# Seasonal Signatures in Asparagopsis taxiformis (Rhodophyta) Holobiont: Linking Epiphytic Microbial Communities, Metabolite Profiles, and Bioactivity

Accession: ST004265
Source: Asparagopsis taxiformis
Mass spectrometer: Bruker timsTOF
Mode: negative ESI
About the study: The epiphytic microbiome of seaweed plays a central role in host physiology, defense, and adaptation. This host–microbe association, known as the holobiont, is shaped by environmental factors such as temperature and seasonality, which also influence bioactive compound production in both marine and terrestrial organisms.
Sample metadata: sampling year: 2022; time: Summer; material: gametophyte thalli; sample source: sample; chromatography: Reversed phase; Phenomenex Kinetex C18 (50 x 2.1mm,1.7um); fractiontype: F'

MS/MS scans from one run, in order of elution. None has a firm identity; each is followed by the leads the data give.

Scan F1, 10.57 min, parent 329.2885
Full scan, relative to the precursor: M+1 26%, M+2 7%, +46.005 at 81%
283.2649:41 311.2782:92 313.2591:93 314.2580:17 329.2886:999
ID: Tentative composition C19H38NO3-. The selected precursor is its M+1 isotope peak.

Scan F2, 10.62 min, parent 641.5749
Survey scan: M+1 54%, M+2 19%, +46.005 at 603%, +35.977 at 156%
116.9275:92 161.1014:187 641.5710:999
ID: Tentative composition C39H77O6-. This scan alone may not settle the call.

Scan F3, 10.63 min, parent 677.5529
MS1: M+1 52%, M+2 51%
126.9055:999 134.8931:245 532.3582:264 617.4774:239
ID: Likely inorganic or metal-containing ion. This scan alone may not settle the call. (p = 0.78)

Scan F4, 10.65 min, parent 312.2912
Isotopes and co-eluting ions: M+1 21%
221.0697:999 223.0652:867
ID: Composition C19H38NO2-; not identified further. This scan alone may not settle the call. Much of the strong signal is not assigned to this ion.

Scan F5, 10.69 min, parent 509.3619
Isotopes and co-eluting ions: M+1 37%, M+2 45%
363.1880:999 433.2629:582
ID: Tentative composition C33H49O4-. This scan alone may not settle the call. Much of the strong signal is not assigned to this ion.

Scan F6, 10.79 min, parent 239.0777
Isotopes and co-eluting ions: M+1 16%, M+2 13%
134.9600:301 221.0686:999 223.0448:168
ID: Tentative composition C8H15O8-. This scan alone may not settle the call.

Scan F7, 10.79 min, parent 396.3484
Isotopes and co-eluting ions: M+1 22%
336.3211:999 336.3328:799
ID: Tentative composition C24H46NO3-. Much of the strong signal is not assigned to this ion.

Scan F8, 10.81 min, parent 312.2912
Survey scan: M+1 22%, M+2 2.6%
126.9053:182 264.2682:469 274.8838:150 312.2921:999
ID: Tentative composition C19H38NO2-. This scan alone may not settle the call.

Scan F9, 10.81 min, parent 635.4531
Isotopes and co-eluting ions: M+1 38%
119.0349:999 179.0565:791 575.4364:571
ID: [M+CH3COO]- of C35H60O6; a weak lead is Daucosterol, CCC(CCC(C)C1CCC2C3CC=C4CC(OC5OC(CO)C(O)C(O)C5O)CCC4(C)C3CCC12C)C(C)C or something close to it. Class: Steroids and steroid derivatives. (p = 0.51).
Peak formulas, by exact mass: m/z 179.0565 C6H11O6- | m/z 119.0349 C4H7O4-
Structure candidates for C35H60O6 [M+CH3COO]-, most likely first: Daucosterol, CCC(CCC(C)C1CCC2C3CC=C4CC(OC5OC(CO)C(O)C(O)C5O)CCC4(C)C3CCC12C)C(C)C, p=51% | CCC(CCC(C)C1CCC2C1CCC1C3(C)CCC(OC4OC(CO)C(O)C(O)C4O)CC3=CCC21C)C(C)C, p=4% | CCC(CCC(C)C1CCC2C3CC=C4CC(OC5OC(CO)C(O)C(O)C5O)CCC4(C)C3CC(C)C12)C(C)C, p=4% | something else, p=41%

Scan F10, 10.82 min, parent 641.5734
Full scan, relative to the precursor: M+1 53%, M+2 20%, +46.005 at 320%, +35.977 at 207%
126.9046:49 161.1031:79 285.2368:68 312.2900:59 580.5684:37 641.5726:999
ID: Tentative composition C39H77O6-. This scan alone may not settle the call.

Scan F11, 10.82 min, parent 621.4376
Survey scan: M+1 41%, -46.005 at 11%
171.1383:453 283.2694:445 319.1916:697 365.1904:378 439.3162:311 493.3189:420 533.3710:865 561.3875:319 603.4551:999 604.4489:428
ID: Tentative composition C36H61O8-. This scan alone may not settle the call. Much of the strong signal is not assigned to this ion.

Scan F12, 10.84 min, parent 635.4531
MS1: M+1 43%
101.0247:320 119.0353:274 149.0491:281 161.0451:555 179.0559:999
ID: Likely Daucosterol, CCC(CCC(C)C1CCC2C3CC=C4CC(OC5OC(CO)C(O)C(O)C5O)CCC4(C)C3CCC12C)C(C)C or a close isomer (C35H60O6, [M+CH3COO]-). (p = 0.89).
Peak formulas, by exact mass: m/z 179.0559 C6H11O6- | m/z 161.0451 C6H9O5- | m/z 119.0353 C4H7O4- | m/z 101.0247 C4H5O3-
Structure candidates for C35H60O6 [M+CH3COO]-, most likely first: Daucosterol, CCC(CCC(C)C1CCC2C3CC=C4CC(OC5OC(CO)C(O)C(O)C5O)CCC4(C)C3CCC12C)C(C)C, p=41% | CCC(CCC(C)C1CCC2C3CC=C4CC(OC5OC(CO)C(O)C(O)C5O)CCC4(C)C3CC(C)C12)C(C)C, p=5% | CCC(CCC(C)C1CCC2C1CCC1C3(C)CCC(OC4OC(CO)C(O)C(O)C4O)CC3=CCC21C)C(C)C, p=4% | something else, p=50%

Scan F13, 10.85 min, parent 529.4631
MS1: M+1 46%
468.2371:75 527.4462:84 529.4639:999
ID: Tentative composition C35H61O3-.

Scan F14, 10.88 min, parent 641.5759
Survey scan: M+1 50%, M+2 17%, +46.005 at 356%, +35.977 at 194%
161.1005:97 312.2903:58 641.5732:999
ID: Tentative composition C39H77O6-. This scan alone may not settle the call.

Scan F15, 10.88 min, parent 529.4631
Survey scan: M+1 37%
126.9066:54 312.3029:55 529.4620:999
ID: Composition C35H61O3-; not identified further. This scan alone may not settle the call. (p = 0.95)
